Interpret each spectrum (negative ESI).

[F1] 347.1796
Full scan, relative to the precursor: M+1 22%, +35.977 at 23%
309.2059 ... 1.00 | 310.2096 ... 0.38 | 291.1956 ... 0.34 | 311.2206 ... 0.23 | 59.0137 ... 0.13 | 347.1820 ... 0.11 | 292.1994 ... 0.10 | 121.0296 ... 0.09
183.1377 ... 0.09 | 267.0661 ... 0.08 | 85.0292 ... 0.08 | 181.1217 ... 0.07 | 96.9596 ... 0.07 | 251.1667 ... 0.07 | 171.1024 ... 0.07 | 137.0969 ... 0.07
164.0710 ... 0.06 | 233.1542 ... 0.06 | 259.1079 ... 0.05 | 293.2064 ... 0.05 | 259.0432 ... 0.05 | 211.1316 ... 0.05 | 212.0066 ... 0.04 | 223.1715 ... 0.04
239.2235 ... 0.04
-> Fragments with one fitting formula: 137.0969 C9H13O-, 85.0292 C4H5O2-, 59.0137 C2H3O2-. No confident formula. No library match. Elutes at 4.1 min. Collision energy 30.

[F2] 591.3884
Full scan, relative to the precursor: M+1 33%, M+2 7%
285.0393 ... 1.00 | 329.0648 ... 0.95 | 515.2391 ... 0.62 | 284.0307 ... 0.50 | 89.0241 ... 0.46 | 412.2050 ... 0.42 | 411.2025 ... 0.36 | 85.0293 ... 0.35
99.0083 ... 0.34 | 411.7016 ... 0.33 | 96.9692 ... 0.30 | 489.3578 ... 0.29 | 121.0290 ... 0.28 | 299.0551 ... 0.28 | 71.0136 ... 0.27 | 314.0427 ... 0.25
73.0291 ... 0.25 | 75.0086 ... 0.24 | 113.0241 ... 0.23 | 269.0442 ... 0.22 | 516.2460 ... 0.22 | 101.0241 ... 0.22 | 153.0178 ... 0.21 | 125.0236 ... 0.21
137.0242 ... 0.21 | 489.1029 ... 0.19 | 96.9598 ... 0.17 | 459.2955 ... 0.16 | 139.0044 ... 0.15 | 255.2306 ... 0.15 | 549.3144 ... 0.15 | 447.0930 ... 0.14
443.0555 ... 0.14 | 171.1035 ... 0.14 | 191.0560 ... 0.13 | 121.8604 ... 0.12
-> Best ion formula, uncertain: C34H55O8-. This ion alone may not settle the call. Elutes at 4.2 min. Collision energy 30.

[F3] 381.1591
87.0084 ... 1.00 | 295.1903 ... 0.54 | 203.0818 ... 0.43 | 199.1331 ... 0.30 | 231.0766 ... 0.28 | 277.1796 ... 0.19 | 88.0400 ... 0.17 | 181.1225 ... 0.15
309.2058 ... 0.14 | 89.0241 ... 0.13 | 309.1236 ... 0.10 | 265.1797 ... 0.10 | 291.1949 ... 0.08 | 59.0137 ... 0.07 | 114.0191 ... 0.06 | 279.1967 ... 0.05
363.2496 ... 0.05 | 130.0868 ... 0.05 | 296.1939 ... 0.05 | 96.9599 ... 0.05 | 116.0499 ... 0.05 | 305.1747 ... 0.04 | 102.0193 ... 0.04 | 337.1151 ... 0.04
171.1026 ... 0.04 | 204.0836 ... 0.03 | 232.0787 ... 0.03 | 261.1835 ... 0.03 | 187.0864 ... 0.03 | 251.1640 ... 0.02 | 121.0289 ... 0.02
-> Best ion formula, uncertain: C18H31Cl2O4-. This ion alone may not settle the call. The spectrum may be mixed. Elutes at 4.1 min. Collision energy 30.

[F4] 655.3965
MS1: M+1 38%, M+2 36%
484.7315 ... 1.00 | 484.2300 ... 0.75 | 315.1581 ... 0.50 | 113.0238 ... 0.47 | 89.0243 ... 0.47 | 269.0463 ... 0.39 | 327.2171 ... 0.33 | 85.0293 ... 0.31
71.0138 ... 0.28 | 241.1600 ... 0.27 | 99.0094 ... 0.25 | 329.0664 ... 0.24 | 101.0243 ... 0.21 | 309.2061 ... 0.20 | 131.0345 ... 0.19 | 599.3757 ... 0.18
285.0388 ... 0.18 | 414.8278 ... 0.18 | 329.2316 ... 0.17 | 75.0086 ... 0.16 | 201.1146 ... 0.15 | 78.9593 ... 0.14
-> Best ion formula, uncertain: C36H60ClO8-. This ion alone may not settle the call. Estimated probability 0.57. Elutes at 4.1 min. Collision energy 30.
Peaks:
71.0138: C3H3O2-
75.0086: C2H3O3-
78.9593: CClO2-
85.0293: C4H5O2-
89.0243: C3H5O3-
99.0094: C4H3O3-
101.0243: C4H5O3-
113.0238: C5H5O3-
131.0345: C5H7O4-
309.2061: C18H29O4-
315.1581: C19H23O4-
327.2171: C18H31O5-
329.2316: C18H33O5-

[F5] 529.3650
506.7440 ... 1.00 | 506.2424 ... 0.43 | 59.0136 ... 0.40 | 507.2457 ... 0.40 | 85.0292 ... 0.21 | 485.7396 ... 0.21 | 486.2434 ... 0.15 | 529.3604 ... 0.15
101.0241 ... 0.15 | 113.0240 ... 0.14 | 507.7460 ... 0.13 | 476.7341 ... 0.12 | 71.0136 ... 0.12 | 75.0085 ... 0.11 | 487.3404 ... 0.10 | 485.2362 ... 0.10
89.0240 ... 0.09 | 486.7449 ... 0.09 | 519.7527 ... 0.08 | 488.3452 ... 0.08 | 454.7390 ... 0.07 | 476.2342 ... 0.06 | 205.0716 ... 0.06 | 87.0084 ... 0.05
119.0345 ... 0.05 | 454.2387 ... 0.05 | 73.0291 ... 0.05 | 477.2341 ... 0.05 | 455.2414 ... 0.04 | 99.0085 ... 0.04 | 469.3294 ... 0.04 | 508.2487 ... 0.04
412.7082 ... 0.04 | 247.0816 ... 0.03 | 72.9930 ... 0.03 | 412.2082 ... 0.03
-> Fragments with one fitting formula: 119.0345 C4H7O4-, 113.0240 C5H5O3-, 101.0241 C4H5O3-, 89.0240 C3H5O3-, 87.0084 C3H3O3-, 85.0292 C4H5O2-, 75.0085 C2H3O3-, 71.0136 C3H3O2-, 59.0136 C2H3O2-. No confident formula. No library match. The spectrum may be mixed. Elutes at 4.2 min. Collision energy 30.

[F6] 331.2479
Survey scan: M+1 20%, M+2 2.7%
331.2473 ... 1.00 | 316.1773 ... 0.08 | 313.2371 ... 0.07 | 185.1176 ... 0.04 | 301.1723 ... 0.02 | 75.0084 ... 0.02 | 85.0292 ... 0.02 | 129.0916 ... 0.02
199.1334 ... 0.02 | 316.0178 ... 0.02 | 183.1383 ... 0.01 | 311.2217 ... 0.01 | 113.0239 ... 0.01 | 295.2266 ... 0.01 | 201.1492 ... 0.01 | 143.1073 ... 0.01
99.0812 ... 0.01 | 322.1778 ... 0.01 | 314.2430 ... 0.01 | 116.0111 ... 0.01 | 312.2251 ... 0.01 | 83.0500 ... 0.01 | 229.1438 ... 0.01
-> Ion C18H35O5-, likely [M-H]- of C18H36O5; structure open. Estimated probability 0.99. Elutes at 4.1 min. Collision energy 30.
Peaks:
75.0084: C2H3O3-
83.0500: C5H7O-
85.0292: C4H5O2-
99.0812: C6H11O-
113.0239: C5H5O3-
129.0916: C7H13O2-
143.1073: C8H15O2- (loss of C10H20O3)
183.1383: C11H19O2- (loss of C7H16O3)
185.1176: C10H17O3- (loss of C8H18O2)
199.1334: C11H19O3- (loss of C7H16O2)
201.1492: C11H21O3- (loss of C7H14O2)
229.1438: C12H21O4- (loss of C6H14O)
295.2266: C18H31O3- (loss of 2 H2O)
313.2371: C18H33O4- (loss of H2O)
331.2473: C18H35O5- precursor

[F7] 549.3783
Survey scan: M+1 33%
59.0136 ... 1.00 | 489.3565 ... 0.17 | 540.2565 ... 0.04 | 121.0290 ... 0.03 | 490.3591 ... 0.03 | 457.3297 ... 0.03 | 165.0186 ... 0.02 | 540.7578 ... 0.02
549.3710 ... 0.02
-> Precursor loses C2H4O2 to 489.3565. Formula candidates: C32H53O7- (score 0.73, explains 73%). If right, neutral C32H54O7, [M-H]-. If C32H53O7-: main product ions: 489.3565 C30H49O5-, 59.0136 C2H3O2-. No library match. Elutes at 4.1 min. Collision energy 30.

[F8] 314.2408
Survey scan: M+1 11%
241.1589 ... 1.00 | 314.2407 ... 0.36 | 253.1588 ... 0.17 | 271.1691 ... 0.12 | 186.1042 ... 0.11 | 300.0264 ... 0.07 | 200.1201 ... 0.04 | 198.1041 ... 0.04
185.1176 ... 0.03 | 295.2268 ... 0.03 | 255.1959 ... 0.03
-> The ion is C18H33O4-. The selected precursor is its M+1 isotope peak. Elutes at 4.0 min. Collision energy 30.

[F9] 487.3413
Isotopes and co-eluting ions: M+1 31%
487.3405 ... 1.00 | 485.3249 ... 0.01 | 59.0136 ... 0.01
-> Ion C30H47O5-, likely [M-H]- of C30H48O5; structure open. Elutes at 4.1 min. Collision energy 30.

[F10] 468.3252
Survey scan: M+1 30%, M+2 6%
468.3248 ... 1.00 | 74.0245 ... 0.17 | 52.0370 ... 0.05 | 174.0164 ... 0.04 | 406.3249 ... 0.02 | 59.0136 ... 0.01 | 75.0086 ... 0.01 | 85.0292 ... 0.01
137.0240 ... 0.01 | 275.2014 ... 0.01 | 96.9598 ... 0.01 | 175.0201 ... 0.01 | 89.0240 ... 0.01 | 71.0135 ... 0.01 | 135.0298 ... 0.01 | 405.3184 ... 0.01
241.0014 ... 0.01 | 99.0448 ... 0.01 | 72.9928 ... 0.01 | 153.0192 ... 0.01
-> Fragments with one fitting formula: 85.0292 C4H5O2-, 75.0086 C2H3O3-, 74.0245 C2H4NO2-, 59.0136 C2H3O2-. Formula candidates: C25H46N3O3S- (score 0.13, explains 65%). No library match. Elutes at 4.1 min. Collision energy 30.

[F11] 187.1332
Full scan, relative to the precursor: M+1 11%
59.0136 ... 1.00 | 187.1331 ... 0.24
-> [M-H]- of C10H20O3; best candidate, uncertain: 3-Hydroxydecanoic acid, CCCCCCCC(O)CC(=O)O. Estimated probability 0.65. Elutes at 4.0 min. Collision energy 30.
Peaks:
59.0136: C2H3O2- (loss of C8H16O)
187.1331: C10H19O3- precursor
Chance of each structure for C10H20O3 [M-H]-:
3-Hydroxydecanoic acid, CCCCCCCC(O)CC(=O)O 0.65
none of these 0.35

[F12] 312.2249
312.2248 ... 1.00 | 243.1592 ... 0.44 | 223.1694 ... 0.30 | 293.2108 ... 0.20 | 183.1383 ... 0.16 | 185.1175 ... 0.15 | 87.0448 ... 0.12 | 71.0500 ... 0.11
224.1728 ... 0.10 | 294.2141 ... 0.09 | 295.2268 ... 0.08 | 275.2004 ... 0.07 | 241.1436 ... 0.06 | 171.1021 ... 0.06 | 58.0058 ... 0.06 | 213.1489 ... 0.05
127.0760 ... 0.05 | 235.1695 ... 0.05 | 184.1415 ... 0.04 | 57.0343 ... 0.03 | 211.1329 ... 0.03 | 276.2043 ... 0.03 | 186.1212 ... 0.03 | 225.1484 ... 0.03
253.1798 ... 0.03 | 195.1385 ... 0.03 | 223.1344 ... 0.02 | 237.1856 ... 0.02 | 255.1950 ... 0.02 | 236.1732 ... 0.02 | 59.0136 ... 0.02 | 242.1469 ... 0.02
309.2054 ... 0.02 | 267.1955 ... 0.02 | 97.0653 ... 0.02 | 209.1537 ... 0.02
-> Best ion formula, uncertain: C18H31O4-. The selected precursor is its M+1 isotope peak. Estimated probability 0.70. Elutes at 4.1 min. Collision energy 30.

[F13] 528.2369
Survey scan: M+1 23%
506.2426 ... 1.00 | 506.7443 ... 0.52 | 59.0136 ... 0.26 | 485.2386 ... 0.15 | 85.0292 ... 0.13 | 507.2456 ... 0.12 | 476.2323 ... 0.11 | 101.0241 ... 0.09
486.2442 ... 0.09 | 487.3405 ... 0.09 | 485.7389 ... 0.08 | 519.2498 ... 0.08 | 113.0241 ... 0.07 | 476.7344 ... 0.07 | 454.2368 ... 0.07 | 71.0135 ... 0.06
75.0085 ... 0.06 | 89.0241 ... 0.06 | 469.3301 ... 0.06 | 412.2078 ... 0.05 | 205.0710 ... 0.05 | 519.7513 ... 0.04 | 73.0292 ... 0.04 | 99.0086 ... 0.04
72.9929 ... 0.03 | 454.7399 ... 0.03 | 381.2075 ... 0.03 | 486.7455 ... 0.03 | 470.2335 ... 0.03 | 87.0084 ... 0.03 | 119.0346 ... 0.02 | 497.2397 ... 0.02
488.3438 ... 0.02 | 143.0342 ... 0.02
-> Reads as multiply charged ion. This ion alone may not settle the call. Estimated probability 0.90. Elutes at 4.2 min. Collision energy 30.

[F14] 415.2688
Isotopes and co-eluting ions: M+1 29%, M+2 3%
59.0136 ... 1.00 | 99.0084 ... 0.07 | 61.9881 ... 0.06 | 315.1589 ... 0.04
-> Best ion formula, uncertain: C22H39O7-. This ion alone may not settle the call. Estimated probability 0.58. Elutes at 4.1 min. Collision energy 30.
Peaks:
59.0136: C2H3O2-
99.0084: C4H3O3-

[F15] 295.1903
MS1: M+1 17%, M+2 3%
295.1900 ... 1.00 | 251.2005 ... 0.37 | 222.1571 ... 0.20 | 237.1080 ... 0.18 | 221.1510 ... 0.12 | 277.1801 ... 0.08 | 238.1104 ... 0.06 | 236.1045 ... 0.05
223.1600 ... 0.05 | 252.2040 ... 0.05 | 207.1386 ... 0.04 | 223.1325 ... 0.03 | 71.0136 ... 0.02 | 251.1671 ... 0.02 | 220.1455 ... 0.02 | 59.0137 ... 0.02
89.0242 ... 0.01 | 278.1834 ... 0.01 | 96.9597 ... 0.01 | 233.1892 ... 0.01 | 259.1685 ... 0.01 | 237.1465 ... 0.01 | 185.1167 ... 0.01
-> Best ion formula, uncertain: C17H27O4-. Elutes at 4.2 min. Collision energy 30.

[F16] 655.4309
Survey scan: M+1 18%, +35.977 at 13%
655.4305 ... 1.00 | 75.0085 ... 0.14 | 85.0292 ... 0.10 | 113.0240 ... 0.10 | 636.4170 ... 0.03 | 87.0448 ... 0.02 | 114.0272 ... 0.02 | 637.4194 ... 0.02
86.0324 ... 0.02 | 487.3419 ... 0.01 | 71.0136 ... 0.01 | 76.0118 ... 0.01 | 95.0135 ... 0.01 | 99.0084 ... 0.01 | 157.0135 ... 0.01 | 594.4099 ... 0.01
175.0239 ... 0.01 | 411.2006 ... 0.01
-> Best ion formula, uncertain: C36H61O10-. The selected precursor is its M+2 isotope peak. Estimated probability 0.54. Elutes at 4.2 min. Collision energy 30.

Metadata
Organism or sample type: Medicago sativa (alfalfa silage)
Instrument: Thermo Orbitrap Exploris 120
Preparation in this study: Freeze-dried silage extracted with methanol:acetonitrile:water (2:2:1) with internal standards, sonicated. Kinetex C18 UPLC, Orbitrap Exploris 120, positive and negative ESI, data-dependent MS/MS.
Run details: treatment: Lactiplantibacillus plantarum BX62 inoculation; material: alfalfa silage; method: negative mode; sample source: BX62 Silage; factor: BX62 inoculation
Dataset: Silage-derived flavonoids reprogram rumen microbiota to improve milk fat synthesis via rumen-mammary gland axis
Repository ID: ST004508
